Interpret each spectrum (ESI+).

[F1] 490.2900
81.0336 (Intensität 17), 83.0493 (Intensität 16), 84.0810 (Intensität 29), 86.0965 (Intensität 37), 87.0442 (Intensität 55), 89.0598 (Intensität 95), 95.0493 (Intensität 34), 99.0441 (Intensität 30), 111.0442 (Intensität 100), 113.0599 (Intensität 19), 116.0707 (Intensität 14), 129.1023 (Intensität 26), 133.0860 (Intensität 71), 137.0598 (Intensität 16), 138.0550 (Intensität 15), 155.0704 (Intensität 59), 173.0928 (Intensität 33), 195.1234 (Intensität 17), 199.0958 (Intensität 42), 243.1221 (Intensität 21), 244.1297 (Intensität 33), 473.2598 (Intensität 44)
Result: Low-mass fragments fit 155.0704 C8H11O3+, 133.0860 C6H13O3+, 111.0442 C6H7O2+, 89.0598 C4H9O2+, 87.0442 C4H7O2+. Possible markers: 133.0860 (polyethylene glycol unit), 89.0598 (polyethylene glycol unit). Formula candidates: C26H40N3O6+ (95% of fragment height). Observed at 3.3 min.

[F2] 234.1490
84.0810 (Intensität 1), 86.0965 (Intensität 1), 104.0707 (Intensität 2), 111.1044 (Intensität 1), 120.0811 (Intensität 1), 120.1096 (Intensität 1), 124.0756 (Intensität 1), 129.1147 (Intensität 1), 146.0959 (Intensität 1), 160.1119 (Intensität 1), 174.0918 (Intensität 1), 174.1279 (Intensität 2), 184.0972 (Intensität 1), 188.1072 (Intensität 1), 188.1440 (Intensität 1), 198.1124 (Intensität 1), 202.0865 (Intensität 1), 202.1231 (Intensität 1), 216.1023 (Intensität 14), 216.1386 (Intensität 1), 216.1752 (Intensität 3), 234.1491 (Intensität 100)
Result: Neutral losses: CH4O to 202.1231, C2H6O to 188.1072, C2H4O2 to 174.1279. The ion is C14H20NO2+. Observed at 3.3 min.

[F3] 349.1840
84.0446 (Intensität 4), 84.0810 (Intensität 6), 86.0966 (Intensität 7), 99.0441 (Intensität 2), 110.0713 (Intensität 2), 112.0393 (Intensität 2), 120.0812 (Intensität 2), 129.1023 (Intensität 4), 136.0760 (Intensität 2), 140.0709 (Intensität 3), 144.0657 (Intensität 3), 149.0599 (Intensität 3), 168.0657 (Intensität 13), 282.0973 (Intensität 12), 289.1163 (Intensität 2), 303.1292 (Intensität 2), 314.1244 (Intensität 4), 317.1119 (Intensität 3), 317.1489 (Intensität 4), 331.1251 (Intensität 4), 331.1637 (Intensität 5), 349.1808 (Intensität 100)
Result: Low-mass fragments fit 168.0657 C8H10NO3+, 129.1023 C6H13N2O+, 86.0966 C5H12N+, 84.0810 C5H10N+, 84.0446 C4H6NO+. Possible markers: 86.0966 (leucine or isoleucine immonium), 84.0810 (lysine or pipecolate immonium), 84.0446 (glutamate or glutamine fragment). Observed at 3.3 min.

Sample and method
Source given for the study: environmental samples
Acquired on: Q Exactive
Study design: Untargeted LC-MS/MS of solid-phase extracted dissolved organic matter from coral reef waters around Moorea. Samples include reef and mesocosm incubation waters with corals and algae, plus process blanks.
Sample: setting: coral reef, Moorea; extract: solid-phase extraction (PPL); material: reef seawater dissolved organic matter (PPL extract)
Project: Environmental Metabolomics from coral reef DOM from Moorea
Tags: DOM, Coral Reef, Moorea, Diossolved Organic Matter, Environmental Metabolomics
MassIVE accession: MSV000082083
